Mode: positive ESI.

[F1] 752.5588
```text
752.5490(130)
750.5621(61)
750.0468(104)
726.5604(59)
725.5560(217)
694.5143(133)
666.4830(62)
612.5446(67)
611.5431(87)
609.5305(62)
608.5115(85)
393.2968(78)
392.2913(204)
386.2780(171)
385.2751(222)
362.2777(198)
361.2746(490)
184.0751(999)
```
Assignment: Best ion formula, uncertain: C43H79NO7P+. Likely class: Glycerophospholipids. Estimated probability 0.76. Observed at 488 s.
Peak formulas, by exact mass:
  361.2746: C23H37O3+
  611.5431: C41H71O3+
  725.5560: C42H78O7P+

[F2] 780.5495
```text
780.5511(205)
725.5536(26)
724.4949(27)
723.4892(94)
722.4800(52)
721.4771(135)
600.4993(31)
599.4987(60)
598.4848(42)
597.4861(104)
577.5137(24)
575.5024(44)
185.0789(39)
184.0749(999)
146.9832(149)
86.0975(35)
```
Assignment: Best ion formula, uncertain: C42H80NNaO8P+. Likely class: Glycerophospholipids. Estimated probability 0.62. Observed at 491 s.
Peak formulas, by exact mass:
  146.9832: C2H5NaO4P+
  780.5511: C42H80NNaO8P+ precursor

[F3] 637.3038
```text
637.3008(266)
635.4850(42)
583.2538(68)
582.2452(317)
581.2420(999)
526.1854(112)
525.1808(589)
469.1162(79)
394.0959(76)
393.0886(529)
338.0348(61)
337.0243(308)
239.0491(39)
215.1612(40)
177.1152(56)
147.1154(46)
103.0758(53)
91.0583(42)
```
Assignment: Best ion formula, uncertain: C33H51O8P2+. Observed at 497 s.

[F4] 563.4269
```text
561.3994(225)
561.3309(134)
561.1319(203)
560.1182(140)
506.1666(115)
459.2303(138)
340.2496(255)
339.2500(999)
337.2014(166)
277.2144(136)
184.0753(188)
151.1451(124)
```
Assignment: Best ion formula, uncertain: C32H60NaO6+. A better scan would help confirm this. Observed at 515 s.

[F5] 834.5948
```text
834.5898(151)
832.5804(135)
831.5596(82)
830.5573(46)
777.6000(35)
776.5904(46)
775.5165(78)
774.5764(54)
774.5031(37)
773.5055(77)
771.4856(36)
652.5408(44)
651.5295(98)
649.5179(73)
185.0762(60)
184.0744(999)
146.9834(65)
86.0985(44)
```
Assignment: Likely the lipid PC 40:6 (C48H84NO8P, [M+H]+). A better scan would help confirm this. Estimated probability 0.74. Observed at 516 s.
Peak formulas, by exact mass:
  86.0985: C5H12N+
  649.5179: C36H74O7P+

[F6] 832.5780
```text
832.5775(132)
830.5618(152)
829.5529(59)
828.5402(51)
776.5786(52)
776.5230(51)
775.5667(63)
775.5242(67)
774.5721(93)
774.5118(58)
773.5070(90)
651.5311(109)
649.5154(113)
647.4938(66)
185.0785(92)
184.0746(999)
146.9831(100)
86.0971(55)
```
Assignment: Likely formula C48H82NO8P ([M+H]+, ion C48H83NO8P+). Estimated probability 0.75. Observed at 522 s.
Peak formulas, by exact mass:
  86.0971: C5H12N+
  774.5118: C44H73NO8P+
  775.5667: C46H80O7P+
  776.5230: C44H75NO8P+

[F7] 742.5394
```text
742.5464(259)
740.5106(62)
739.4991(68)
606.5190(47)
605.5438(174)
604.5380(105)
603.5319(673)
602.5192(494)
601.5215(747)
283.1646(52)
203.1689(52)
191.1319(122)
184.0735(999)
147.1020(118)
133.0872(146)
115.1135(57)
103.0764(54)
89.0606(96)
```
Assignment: Best ion formula, uncertain: C41H77NO8P+. Likely class: Glycerophospholipids. Estimated probability 0.66. Observed at 523 s.
Peak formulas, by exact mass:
  103.0764: C5H11O2+
  115.1135: C7H15O+
  147.1020: C7H15O3+
  601.5215: C39H69O4+
  602.5192: C38H68NO4+
  742.5464: C41H77NO8P+ precursor

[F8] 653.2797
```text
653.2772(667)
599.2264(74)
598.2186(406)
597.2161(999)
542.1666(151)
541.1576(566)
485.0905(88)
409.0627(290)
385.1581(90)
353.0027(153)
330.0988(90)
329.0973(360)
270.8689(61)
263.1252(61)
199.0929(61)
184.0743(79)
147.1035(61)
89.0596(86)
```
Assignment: Low-mass fragments fit 89.0596 C4H9O2+. Observed at 530 s.

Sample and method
Organism: Homo sapiens
Acquired on: maXis
Material: blood serum
Clinical group: inflammatory bowel disease
Project: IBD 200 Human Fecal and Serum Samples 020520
